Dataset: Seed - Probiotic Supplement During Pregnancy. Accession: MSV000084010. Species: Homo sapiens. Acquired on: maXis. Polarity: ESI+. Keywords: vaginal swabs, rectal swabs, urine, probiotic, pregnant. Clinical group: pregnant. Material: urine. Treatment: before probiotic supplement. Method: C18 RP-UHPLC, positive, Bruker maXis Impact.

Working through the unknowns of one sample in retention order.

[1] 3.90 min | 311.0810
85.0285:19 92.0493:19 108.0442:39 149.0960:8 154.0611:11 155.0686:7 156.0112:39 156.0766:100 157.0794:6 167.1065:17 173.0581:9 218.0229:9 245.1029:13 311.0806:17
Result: Likely Sulfadimethoxine, COc1cc(NS(=O)(=O)c2ccc(N)cc2)nc(OC)n1 (C12H14N4O4S, [M+H]+). Class: Benzene and substituted derivatives.
Possible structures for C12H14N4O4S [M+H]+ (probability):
Sulfadimethoxine, COc1cc(NS(=O)(=O)c2ccc(N)cc2)nc(OC)n1, p=77%
sulphamoprine, COc1cc(OC)nc(NS(=O)(=O)c2ccc(N)cc2)n1, p=9%
Sulfadoxine, COc1ncnc(NS(=O)(=O)c2ccc(N)cc2)c1OC, p=5%
other, p=9%

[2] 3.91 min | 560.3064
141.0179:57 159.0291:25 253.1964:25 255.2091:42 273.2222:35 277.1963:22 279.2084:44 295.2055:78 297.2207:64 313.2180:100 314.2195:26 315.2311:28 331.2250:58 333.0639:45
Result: Ion C27H46NO11+, likely [M+NH4]+ of C27H42O11; structure open.

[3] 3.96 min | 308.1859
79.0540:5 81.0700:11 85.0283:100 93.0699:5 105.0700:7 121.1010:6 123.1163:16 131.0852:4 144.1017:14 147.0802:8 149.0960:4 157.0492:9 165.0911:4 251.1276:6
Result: A weak lead: CAR 10:4, C17H25NO4, [M+H]+.

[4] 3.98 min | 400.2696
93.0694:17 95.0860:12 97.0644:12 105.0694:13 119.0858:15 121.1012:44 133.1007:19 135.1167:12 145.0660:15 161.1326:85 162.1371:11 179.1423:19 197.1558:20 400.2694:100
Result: A weak lead: CAR 14:2;O2, C21H37NO6, [M+H]+.

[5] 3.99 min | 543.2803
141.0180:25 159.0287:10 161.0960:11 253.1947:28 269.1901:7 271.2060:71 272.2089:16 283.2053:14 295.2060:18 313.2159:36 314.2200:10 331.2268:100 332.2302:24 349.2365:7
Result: [M+H]+ of C27H42O11; a weak lead is Cortolone-3-glucuronide, CC12CC(OC3OC(C(=O)O)C(O)C(O)C3O)CCC1CCC1C2C(=O)CC2(C)C1CCC2(O)C(O)CO or something close to it. Class: Steroids and steroid derivatives.
Possible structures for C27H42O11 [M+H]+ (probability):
CC12CCC(OC3OC(C(=O)O)C(O)C(O)C3O)CC1CCC1C2C(=O)CC2(C)C1CCC2(O)C(O)CO, p=23%
Cortolone-3-glucuronide, CC12CC(OC3OC(C(=O)O)C(O)C(O)C3O)CCC1CCC1C2C(=O)CC2(C)C1CCC2(O)C(O)CO, p=13%
CC12CCC(O)CC1CCC1C2C(O)CC2(C)C1CCC2(O)C(=O)COC1OC(C(=O)O)C(O)C(O)C1O, p=5%
other, p=59%

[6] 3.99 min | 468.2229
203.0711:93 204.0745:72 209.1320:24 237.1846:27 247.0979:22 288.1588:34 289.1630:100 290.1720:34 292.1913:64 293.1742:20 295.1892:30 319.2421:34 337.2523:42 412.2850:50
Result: Neutral losses: C6H8O6 to 292.1913, C6H12O6 to 288.1588. Tentative composition C23H34NO9+. A better scan would help confirm this.

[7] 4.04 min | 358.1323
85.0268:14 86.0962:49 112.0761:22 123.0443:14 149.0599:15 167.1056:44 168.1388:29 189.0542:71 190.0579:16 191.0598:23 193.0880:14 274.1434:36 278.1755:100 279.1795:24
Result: Neutral losses: SO3 to 278.1755. Ion C16H24NO6S+, likely [M+H]+ of C16H23NO6S; structure open.
Possible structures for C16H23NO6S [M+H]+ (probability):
Desmethyltetrahydropiperine sulfate, O=C(CCCCc1ccc(O)c(OS(=O)(=O)O)c1)N1CCCCC1, p=42%
O=C(CCCCc1ccc(OS(=O)(=O)O)c(O)c1)N1CCCCC1 (in silico), p=7%
other, p=51%

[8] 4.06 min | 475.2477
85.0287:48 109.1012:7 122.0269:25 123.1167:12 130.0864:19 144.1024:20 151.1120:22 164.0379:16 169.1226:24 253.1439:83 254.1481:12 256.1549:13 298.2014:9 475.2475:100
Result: Ion C22H39N2O7S+, likely [M+H]+ of C22H38N2O7S; structure open.
Possible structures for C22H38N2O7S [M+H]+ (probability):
CCCCCC=CC(CC(=O)OC(CC(=O)[O-])C[N+](C)(C)C)SCC(NC(C)=O)C(=O)O (in silico), p=17%
other, p=83%

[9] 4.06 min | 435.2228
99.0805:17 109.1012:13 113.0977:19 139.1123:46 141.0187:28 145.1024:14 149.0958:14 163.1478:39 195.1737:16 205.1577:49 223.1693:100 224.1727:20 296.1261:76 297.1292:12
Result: Ion C20H35O10+, likely [M+H]+ of C20H34O10; structure open.

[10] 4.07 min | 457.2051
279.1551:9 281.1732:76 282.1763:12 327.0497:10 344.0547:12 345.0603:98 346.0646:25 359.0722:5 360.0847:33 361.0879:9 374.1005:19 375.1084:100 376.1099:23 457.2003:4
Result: Neutral losses: C6H8O6 to 281.1732. Composition C20H34NaO10+; not identified further. Another ion of the same compound would help confirm this. Some main peaks are unassigned, so the spectrum may be mixed.

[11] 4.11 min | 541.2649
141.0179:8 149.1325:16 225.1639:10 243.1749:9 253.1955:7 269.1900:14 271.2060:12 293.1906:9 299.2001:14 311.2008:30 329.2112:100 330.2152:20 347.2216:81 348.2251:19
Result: [M+H]+ of C27H40O11; a weak lead is CC12CCC(OC3OC(C(=O)O)C(O)C(O)C3O)CC1CCC1C2C(=O)CC2(C)C1CCC2(O)C(=O)CO or something close to it. Class: Steroids and steroid derivatives.
Possible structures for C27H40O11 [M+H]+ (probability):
CC12CCC(OC3OC(C(=O)O)C(O)C(O)C3O)CC1CCC1C2C(=O)CC2(C)C1CCC2(O)C(=O)CO, p=33%
CC12CCC(O)CC1CCC1C2C(=O)CC2(C)C1CCC2(O)C(=O)COC1OC(C(=O)O)C(O)C(O)C1O, p=23%
other, p=44%

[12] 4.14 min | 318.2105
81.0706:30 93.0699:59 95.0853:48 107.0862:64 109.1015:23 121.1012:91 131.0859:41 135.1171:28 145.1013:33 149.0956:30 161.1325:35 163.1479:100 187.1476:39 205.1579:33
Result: Tentative composition C16H32NO3S+.

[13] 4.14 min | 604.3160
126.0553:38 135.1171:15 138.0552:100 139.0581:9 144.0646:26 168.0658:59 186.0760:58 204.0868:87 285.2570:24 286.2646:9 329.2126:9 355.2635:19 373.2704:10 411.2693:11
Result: Fragments with one fitting formula: 168.0658 C8H10NO3+, 138.0552 C7H8NO2+, 135.1171 C10H15+, 126.0553 C6H8NO2+. No formula scored well. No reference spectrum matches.

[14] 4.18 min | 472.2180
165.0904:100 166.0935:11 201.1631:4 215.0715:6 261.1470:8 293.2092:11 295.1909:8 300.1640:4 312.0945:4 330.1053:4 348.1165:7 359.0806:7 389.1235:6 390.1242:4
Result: [M+NH4]+ of C22H30O10; a weak lead is alpha-CEHC glucuronide, Cc1c(C)c2c(c(C)c1OC1OC(C(=O)O)C(O)C(O)C1O)CCC(C)(CCC(=O)O)O2 or something close to it.
Possible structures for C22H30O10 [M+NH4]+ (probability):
alpha-CEHC glucuronide, Cc1c(C)c2c(c(C)c1OC1OC(C(=O)O)C(O)C(O)C1O)CCC(C)(CCC(=O)O)O2, p=18%
other, p=82%

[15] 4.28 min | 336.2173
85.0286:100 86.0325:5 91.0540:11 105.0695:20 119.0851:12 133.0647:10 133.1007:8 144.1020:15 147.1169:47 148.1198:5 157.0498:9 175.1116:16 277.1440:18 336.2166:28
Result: Neutral losses: C3H9N to 277.1440. A weak lead: CAR 12:4, C19H29NO4, [M+H]+.

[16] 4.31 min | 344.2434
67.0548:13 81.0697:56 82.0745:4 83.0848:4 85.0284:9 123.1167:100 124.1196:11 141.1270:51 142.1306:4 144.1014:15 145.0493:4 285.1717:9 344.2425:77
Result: Ion C18H34NO5+, likely [M+H]+ of C18H33NO5; structure open.

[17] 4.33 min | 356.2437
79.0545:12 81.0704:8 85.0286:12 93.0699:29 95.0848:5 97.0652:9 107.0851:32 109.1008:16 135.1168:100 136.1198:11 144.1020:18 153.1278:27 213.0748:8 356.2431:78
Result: Ion C19H34NO5+, likely [M+H]+ of C19H33NO5; structure open.

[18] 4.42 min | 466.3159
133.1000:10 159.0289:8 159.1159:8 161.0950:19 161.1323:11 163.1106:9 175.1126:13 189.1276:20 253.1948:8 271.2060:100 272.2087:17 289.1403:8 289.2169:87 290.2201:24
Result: Tentative composition C26H44NO6+.

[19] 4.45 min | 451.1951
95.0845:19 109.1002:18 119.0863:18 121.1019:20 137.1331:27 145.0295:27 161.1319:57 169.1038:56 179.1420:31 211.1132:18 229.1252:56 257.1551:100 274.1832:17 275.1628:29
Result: Neutral losses: C6H8O6 to 275.1628. Composition C21H32NaO9+; not identified further. A better scan would help confirm this.

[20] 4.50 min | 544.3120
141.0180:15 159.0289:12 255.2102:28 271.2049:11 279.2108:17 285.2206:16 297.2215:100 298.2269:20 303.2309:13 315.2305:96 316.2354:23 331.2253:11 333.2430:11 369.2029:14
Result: Ion C27H46NO10+, likely [M+NH4]+ of C27H42O10; structure open.

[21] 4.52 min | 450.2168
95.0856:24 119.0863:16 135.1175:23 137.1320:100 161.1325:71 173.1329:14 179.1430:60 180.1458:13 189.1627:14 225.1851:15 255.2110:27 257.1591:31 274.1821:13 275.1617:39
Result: Fragments with one fitting formula: 161.1325 C12H17+, 137.1320 C10H17+, 95.0856 C7H11+. No formula scored well. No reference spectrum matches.

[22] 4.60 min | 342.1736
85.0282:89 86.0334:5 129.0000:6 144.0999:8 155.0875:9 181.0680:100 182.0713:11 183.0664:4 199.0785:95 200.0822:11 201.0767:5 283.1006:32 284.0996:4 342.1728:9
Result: Neutral losses: C3H9N to 283.1006. Fragments with one fitting formula: 85.0282 C4H5O2+. Formula candidates: C17H28NO4S+ 0.42. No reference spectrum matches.

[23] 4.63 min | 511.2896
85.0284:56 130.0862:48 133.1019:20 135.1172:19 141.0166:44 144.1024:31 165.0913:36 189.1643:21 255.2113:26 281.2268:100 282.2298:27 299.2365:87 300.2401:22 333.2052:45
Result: Tentative composition C27H43O9+.

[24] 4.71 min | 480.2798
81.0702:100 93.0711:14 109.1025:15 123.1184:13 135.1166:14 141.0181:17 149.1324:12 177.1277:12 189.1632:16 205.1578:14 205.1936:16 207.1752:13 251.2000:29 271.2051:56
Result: Tentative composition C22H42NO10+. A better scan would help confirm this.

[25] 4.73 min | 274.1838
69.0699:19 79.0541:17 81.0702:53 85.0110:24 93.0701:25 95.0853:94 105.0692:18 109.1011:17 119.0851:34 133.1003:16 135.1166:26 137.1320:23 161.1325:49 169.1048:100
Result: Tentative composition C14H28NO2S+.

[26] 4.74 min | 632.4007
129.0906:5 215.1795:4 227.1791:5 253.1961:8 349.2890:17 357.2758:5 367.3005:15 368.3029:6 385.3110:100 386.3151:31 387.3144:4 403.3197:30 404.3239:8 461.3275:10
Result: Ion C32H58NO11+, likely [M+NH4]+ of C32H54O11; structure open. Some main peaks are unassigned, so the spectrum may be mixed.

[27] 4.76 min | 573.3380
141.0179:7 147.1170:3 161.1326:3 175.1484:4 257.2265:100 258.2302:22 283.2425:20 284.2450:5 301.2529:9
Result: Fragments with one fitting formula: 141.0179 C6H5O4+. Formula candidates: C28H49N2O10+ 0.49. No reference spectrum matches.

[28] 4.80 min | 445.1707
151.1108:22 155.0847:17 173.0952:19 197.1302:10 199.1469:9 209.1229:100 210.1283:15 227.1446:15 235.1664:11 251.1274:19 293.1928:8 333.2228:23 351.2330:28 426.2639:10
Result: Composition C20H29O11+; not identified further. A better scan would help confirm this. Some main peaks are unassigned, so the spectrum may be mixed.

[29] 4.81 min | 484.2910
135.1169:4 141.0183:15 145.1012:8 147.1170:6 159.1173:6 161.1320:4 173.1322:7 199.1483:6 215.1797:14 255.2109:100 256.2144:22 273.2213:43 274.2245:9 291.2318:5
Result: [M+NH4]+ of C25H38O8; probably Androsterone glucuronide, CC12CCC3C(CCC4CC(OC5OC(C(=O)O)C(O)C(O)C5O)CCC43C)C1CCC2=O or a near isomer. Class: Steroids and steroid derivatives.
Possible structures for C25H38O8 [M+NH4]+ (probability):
Androsterone glucuronide, CC12CCC3C(CCC4CC(OC5OC(C(=O)O)C(O)C(O)C5O)CCC43C)C1CCC2=O, p=75%
5alpha-dihydrotestosterone 17-O-(beta-glucuronate), CC12CCC(=O)CC1CCC1C2CCC2(C)C(OC3OC(C(=O)O)C(O)C(O)C3O)CCC12, p=5%
other, p=20%
